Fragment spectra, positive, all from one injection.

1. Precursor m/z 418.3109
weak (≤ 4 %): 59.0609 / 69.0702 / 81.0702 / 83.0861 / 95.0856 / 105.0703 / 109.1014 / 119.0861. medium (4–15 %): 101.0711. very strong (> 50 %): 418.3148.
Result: Fragments with one fitting formula: 119.0861 C9H11+, 109.1014 C8H13+, 105.0703 C8H9+, 101.0711 C4H9N2O+, 95.0856 C7H11+, 83.0861 C6H11+, 81.0702 C6H9+, 69.0702 C5H9+, 59.0609 C2H7N2+. Elutes at 4.7 min.

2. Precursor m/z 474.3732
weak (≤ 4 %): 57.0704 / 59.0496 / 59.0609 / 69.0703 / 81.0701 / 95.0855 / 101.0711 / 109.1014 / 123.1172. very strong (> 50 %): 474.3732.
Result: Fragments with one fitting formula: 123.1172 C9H15+, 109.1014 C8H13+, 101.0711 C4H9N2O+, 95.0855 C7H11+, 81.0701 C6H9+, 69.0703 C5H9+, 59.0609 C2H7N2+, 59.0496 C3H7O+, 57.0704 C4H9+. Elutes at 5.0 min.

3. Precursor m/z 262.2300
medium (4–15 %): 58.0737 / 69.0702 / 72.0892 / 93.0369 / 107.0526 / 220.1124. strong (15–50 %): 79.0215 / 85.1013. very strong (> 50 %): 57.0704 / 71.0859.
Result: Formula candidates: C15H33ClN+ (53% of fragment height). Fragments with one fitting formula: 85.1013 C6H13+, 71.0859 C5H11+, 69.0702 C5H9+, 57.0704 C4H9+. Elutes at 4.7 min.

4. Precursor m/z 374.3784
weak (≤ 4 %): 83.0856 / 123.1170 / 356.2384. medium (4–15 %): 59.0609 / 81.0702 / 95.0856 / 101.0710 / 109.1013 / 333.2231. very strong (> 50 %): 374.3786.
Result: Fragments with one fitting formula: 123.1170 C9H15+, 109.1013 C8H13+, 101.0710 C4H9N2O+, 95.0856 C7H11+, 83.0856 C6H11+, 81.0702 C6H9+, 59.0609 C2H7N2+. Elutes at 5.0 min.

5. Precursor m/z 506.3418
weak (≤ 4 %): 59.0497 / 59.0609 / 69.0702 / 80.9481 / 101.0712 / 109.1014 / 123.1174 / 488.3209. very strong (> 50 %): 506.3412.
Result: Fragments with one fitting formula: 123.1174 C9H15+, 109.1014 C8H13+, 101.0712 C4H9N2O+, 69.0702 C5H9+, 59.0609 C2H7N2+, 59.0497 C3H7O+. Elutes at 5.0 min.

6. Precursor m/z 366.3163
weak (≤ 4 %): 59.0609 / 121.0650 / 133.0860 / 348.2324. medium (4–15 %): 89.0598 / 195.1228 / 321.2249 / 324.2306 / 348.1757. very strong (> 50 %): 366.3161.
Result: Fragments with one fitting formula: 121.0650 C8H9O+, 89.0598 C4H9O2+, 59.0609 C2H7N2+. Commonly read as 89.0598 (polyethylene glycol unit), though other structures fit. Elutes at 4.7 min.

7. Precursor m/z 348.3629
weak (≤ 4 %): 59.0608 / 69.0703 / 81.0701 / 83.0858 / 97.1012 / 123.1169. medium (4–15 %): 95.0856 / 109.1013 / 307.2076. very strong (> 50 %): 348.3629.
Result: Fragments with one fitting formula: 123.1169 C9H15+, 109.1013 C8H13+, 97.1012 C7H13+, 95.0856 C7H11+, 83.0858 C6H11+, 81.0701 C6H9+, 69.0703 C5H9+, 59.0608 C2H7N2+. Elutes at 4.7 min.

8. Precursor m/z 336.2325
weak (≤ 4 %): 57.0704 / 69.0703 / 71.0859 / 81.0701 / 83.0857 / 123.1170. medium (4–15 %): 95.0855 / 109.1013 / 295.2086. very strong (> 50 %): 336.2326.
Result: Best ion formula, uncertain: C23H30NO+. A better scan would help confirm this. Confidence 0.72. Elutes at 4.6 min.
Assigned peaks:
  57.0704 = C4H9+
  69.0703 = C5H9+
  71.0859 = C5H11+
  81.0701 = C6H9+
  83.0857 = C6H11+
  95.0855 = C7H11+
  109.1013 = C8H13+
  123.1170 = C9H15+
  336.2326 = precursor

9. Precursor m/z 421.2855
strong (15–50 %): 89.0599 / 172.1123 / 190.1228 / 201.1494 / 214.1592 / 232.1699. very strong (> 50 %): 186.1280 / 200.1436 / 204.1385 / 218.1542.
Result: Best ion formula, uncertain: C27H37N2O2+. Confidence 0.82. Elutes at 5.1 min.
Assigned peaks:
  172.1123 = C12H14N+
  186.1280 = C13H16N+
  190.1228 = C12H16NO+
  200.1436 = C14H18N+
  204.1385 = C13H18NO+
  214.1592 = C15H20N+
  218.1542 = C14H20NO+
  232.1699 = C15H22NO+

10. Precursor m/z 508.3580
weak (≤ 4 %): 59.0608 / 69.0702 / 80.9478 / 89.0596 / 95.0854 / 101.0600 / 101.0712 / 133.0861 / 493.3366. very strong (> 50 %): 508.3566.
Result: Fragments with one fitting formula: 101.0712 C4H9N2O+, 101.0600 C5H9O2+, 95.0854 C7H11+, 89.0596 C4H9O2+, 69.0702 C5H9+, 59.0608 C2H7N2+. Commonly read as 89.0596 (polyethylene glycol unit), though other structures fit. Elutes at 5.1 min.

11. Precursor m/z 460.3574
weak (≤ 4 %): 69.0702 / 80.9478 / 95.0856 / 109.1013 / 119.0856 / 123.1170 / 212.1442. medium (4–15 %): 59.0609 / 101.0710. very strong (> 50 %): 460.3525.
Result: Fragments with one fitting formula: 123.1170 C9H15+, 119.0856 C9H11+, 109.1013 C8H13+, 101.0710 C4H9N2O+, 95.0856 C7H11+, 69.0702 C5H9+, 59.0609 C2H7N2+. Elutes at 5.2 min.

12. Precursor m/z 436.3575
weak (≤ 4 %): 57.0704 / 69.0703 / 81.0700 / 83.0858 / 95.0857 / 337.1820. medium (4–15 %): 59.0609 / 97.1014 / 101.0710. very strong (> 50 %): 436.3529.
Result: Fragments with one fitting formula: 101.0710 C4H9N2O+, 97.1014 C7H13+, 95.0857 C7H11+, 83.0858 C6H11+, 81.0700 C6H9+, 69.0703 C5H9+, 59.0609 C2H7N2+, 57.0704 C4H9+. Elutes at 4.8 min.

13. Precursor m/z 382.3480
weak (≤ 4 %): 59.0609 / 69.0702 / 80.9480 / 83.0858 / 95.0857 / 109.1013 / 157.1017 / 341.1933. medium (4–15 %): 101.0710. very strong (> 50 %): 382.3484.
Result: Fragments with one fitting formula: 157.1017 C12H13+, 109.1013 C8H13+, 101.0710 C4H9N2O+, 95.0857 C7H11+, 83.0858 C6H11+, 69.0702 C5H9+, 59.0609 C2H7N2+. Elutes at 4.6 min.

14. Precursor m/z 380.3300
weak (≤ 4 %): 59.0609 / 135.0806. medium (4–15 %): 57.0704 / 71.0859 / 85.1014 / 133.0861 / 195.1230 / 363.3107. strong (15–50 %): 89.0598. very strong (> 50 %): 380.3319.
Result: Fragments with one fitting formula: 89.0598 C4H9O2+, 85.1014 C6H13+, 71.0859 C5H11+, 59.0609 C2H7N2+, 57.0704 C4H9+. Commonly read as 89.0598 (polyethylene glycol unit), though other structures fit. Elutes at 4.7 min.

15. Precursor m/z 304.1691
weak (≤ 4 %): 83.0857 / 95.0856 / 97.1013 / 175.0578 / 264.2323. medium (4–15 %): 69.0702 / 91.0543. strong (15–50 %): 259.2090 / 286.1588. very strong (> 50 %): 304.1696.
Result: Losses from the precursor: H2O to 286.1588. Fragments with one fitting formula: 97.1013 C7H13+, 95.0856 C7H11+, 91.0543 C7H7+, 83.0857 C6H11+, 69.0702 C5H9+. Elutes at 4.6 min.

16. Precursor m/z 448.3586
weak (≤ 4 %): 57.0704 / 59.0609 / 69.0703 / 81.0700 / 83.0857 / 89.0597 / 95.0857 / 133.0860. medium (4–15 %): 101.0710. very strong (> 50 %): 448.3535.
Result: Fragments with one fitting formula: 101.0710 C4H9N2O+, 95.0857 C7H11+, 89.0597 C4H9O2+, 83.0857 C6H11+, 81.0700 C6H9+, 69.0703 C5H9+, 59.0609 C2H7N2+, 57.0704 C4H9+. Commonly read as 89.0597 (polyethylene glycol unit), though other structures fit. Elutes at 4.8 min.

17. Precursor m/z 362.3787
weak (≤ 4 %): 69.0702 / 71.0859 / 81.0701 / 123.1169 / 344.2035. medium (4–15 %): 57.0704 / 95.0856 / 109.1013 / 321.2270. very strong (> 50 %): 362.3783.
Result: Best ion formula, uncertain: C25H48N+. Confidence 0.56. Elutes at 4.7 min.
Assigned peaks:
  57.0704 = C4H9+
  69.0702 = C5H9+
  71.0859 = C5H11+
  81.0701 = C6H9+
  95.0856 = C7H11+
  109.1013 = C8H13+
  123.1169 = C9H15+
  362.3783 = precursor

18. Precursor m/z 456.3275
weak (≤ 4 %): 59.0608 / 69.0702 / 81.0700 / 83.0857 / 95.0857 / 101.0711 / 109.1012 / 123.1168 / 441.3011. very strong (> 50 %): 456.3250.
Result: Fragments with one fitting formula: 123.1168 C9H15+, 109.1012 C8H13+, 101.0711 C4H9N2O+, 95.0857 C7H11+, 83.0857 C6H11+, 81.0700 C6H9+, 69.0702 C5H9+, 59.0608 C2H7N2+. Elutes at 4.6 min.

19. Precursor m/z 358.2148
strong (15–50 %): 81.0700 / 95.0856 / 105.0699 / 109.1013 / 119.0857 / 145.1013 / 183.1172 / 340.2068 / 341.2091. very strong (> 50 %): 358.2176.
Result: Formula candidates: C25H28NO+ (86% of fragment height); C17H32N3O3S+ (90% of fragment height). If right, neutral C25H27NO, [M+H]+. Under C25H28NO+: fragment formulas: 340.2068 C25H26N+, 183.1172 C14H15+, 145.1013 C11H13+, 119.0857 C9H11+, 109.1013 C8H13+, 105.0699 C8H9+, 95.0856 C7H11+, 81.0700 C6H9+. Elutes at 5.0 min.

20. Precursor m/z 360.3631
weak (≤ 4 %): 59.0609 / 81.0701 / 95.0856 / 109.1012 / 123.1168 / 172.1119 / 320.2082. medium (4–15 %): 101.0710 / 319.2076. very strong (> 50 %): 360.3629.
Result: Fragments with one fitting formula: 123.1168 C9H15+, 109.1012 C8H13+, 101.0710 C4H9N2O+, 95.0856 C7H11+, 81.0701 C6H9+, 59.0609 C2H7N2+. Elutes at 4.6 min.

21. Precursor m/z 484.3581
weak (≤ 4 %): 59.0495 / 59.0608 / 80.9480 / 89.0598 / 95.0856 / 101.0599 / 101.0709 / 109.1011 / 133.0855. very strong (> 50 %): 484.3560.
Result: Fragments with one fitting formula: 109.1011 C8H13+, 101.0709 C4H9N2O+, 101.0599 C5H9O2+, 95.0856 C7H11+, 89.0598 C4H9O2+, 59.0608 C2H7N2+, 59.0495 C3H7O+. Commonly read as 89.0598 (polyethylene glycol unit), though other structures fit. Elutes at 5.1 min.

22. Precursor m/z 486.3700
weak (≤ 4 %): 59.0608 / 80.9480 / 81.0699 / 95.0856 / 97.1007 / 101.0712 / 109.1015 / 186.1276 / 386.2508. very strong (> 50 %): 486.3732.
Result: Formula candidates: C29H48N3O3+ (84% of fragment height). Fragments with one fitting formula: 109.1015 C8H13+, 101.0712 C4H9N2O+, 97.1007 C7H13+, 95.0856 C7H11+, 81.0699 C6H9+, 59.0608 C2H7N2+. Elutes at 5.1 min.

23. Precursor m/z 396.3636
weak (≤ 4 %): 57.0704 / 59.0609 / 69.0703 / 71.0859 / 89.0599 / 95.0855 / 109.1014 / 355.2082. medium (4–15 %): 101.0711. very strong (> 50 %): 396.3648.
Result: Fragments with one fitting formula: 109.1014 C8H13+, 101.0711 C4H9N2O+, 95.0855 C7H11+, 89.0599 C4H9O2+, 71.0859 C5H11+, 69.0703 C5H9+, 59.0609 C2H7N2+, 57.0704 C4H9+. Commonly read as 89.0599 (polyethylene glycol unit), though other structures fit. Elutes at 4.8 min.

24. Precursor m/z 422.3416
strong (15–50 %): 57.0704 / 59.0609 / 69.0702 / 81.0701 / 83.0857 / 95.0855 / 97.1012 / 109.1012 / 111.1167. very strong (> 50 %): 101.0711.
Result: Fragments with one fitting formula: 111.1167 C8H15+, 109.1012 C8H13+, 101.0711 C4H9N2O+, 97.1012 C7H13+, 95.0855 C7H11+, 83.0857 C6H11+, 81.0701 C6H9+, 69.0702 C5H9+, 59.0609 C2H7N2+, 57.0704 C4H9+. Elutes at 4.6 min.

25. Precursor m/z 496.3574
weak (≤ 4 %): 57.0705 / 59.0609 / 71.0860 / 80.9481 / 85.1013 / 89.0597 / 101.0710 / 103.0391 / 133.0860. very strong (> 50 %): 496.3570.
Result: Fragments with one fitting formula: 103.0391 C4H7O3+, 101.0710 C4H9N2O+, 89.0597 C4H9O2+, 85.1013 C6H13+, 71.0860 C5H11+, 59.0609 C2H7N2+, 57.0705 C4H9+. Commonly read as 89.0597 (polyethylene glycol unit), though other structures fit. Elutes at 5.0 min.

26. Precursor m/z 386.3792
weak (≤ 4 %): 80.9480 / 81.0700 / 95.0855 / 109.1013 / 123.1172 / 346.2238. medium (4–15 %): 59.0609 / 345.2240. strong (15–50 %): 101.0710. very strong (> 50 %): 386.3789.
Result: Fragments with one fitting formula: 123.1172 C9H15+, 109.1013 C8H13+, 101.0710 C4H9N2O+, 95.0855 C7H11+, 81.0700 C6H9+, 59.0609 C2H7N2+. Elutes at 5.0 min.

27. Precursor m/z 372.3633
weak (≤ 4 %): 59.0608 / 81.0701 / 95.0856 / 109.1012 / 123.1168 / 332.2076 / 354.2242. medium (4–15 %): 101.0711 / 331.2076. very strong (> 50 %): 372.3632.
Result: Fragments with one fitting formula: 123.1168 C9H15+, 109.1012 C8H13+, 101.0711 C4H9N2O+, 95.0856 C7H11+, 81.0701 C6H9+, 59.0608 C2H7N2+. Elutes at 4.6 min.

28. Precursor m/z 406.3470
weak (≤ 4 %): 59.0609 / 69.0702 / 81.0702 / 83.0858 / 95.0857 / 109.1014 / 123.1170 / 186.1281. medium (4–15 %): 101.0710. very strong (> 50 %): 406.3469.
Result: Fragments with one fitting formula: 123.1170 C9H15+, 109.1014 C8H13+, 101.0710 C4H9N2O+, 95.0857 C7H11+, 83.0858 C6H11+, 81.0702 C6H9+, 69.0702 C5H9+, 59.0609 C2H7N2+. Elutes at 4.6 min.

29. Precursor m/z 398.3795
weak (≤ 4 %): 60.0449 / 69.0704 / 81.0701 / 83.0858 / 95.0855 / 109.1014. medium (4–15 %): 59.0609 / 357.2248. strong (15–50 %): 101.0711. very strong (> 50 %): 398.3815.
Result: Fragments with one fitting formula: 109.1014 C8H13+, 101.0711 C4H9N2O+, 95.0855 C7H11+, 83.0858 C6H11+, 81.0701 C6H9+, 69.0704 C5H9+, 60.0449 C2H6NO+, 59.0609 C2H7N2+. Elutes at 5.0 min.

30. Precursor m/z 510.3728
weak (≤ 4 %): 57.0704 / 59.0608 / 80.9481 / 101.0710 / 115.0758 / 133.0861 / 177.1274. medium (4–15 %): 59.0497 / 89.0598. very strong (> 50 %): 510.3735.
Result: Fragments with one fitting formula: 133.0861 C6H13O3+, 115.0758 C6H11O2+, 101.0710 C4H9N2O+, 89.0598 C4H9O2+, 59.0608 C2H7N2+, 59.0497 C3H7O+, 57.0704 C4H9+. Commonly read as 133.0861 (polyethylene glycol unit), 89.0598 (polyethylene glycol unit), though other structures fit. Elutes at 5.1 min.

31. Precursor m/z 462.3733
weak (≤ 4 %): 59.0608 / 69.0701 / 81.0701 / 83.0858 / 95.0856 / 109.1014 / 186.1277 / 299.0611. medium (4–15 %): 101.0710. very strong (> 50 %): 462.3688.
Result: Fragments with one fitting formula: 109.1014 C8H13+, 101.0710 C4H9N2O+, 95.0856 C7H11+, 83.0858 C6H11+, 81.0701 C6H9+, 69.0701 C5H9+, 59.0608 C2H7N2+. Elutes at 5.1 min.

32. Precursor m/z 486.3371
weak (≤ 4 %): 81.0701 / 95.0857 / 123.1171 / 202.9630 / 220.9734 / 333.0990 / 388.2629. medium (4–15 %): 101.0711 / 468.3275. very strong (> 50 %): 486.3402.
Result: Losses from the precursor: H2O to 468.3275. Fragments with one fitting formula: 123.1171 C9H15+, 101.0711 C4H9N2O+, 95.0857 C7H11+, 81.0701 C6H9+. Elutes at 4.6 min.

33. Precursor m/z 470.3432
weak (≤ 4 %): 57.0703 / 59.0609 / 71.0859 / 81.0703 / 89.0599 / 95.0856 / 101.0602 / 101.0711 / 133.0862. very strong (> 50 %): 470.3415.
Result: Fragments with one fitting formula: 133.0862 C6H13O3+, 101.0711 C4H9N2O+, 101.0602 C5H9O2+, 95.0856 C7H11+, 89.0599 C4H9O2+, 81.0703 C6H9+, 71.0859 C5H11+, 59.0609 C2H7N2+, 57.0703 C4H9+. Commonly read as 133.0862 (polyethylene glycol unit), 89.0599 (polyethylene glycol unit), though other structures fit. Elutes at 4.7 min.

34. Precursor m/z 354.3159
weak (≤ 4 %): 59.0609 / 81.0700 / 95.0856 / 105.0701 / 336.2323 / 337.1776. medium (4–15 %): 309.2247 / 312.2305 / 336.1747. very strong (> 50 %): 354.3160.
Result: Fragments with one fitting formula: 105.0701 C8H9+, 95.0856 C7H11+, 81.0700 C6H9+, 59.0609 C2H7N2+. Elutes at 4.7 min.

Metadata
Source given for the study: environmental samples
Instrument: Q Exactive
Preparation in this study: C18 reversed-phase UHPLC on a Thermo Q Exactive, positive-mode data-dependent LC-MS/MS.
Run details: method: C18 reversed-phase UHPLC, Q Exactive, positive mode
Data set: EMP 500 Metabolomics
Accession: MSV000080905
